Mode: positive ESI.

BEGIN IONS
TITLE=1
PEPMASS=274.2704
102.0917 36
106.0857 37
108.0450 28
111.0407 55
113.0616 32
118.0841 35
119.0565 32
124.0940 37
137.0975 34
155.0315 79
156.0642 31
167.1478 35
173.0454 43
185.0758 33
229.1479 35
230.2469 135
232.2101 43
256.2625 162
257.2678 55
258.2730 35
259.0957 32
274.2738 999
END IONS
Small ions: 106.0857 C4H12NO2+. tR 18.5 min.

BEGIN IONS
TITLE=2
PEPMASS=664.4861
111.0421 56
123.1118 83
136.0570 74
152.0562 63 C4H10NO5+
190.9916 61
211.2010 114
245.0040 56
254.2495 86 C16H32NO+
266.0648 53
282.2824 62 C18H36NO+
285.2390 101
287.9346 57
290.0445 54
315.0278 79
316.0965 57
337.1021 81
365.1436 53
371.2524 57 C17H40O6P+
523.4711 999 C33H63O4+
524.4776 381
525.4760 61
622.0291 213
END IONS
Tentative composition C35H71NO8P+. Likely class: Glycerophospholipids. (p = 0.75). tR 18.9 min.

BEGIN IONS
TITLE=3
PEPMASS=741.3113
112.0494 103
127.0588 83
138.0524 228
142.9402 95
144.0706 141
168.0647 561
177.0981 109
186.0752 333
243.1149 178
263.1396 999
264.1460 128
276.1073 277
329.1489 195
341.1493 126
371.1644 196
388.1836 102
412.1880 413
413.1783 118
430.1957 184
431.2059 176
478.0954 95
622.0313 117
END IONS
Formula candidates: C39H50N4NaO5S2+ (96% of fragment height). tR 18.5 min.

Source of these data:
Source given for the study: Colostethus panamansis
MS platform: maXis
Extract: ethyl acetate
Medium: R2A broth
Setting: ventral skin
Title: 3D molecular cartography of the Panamanian rocket frog Colostethus panamansis (Dendrobatidae)
Keywords: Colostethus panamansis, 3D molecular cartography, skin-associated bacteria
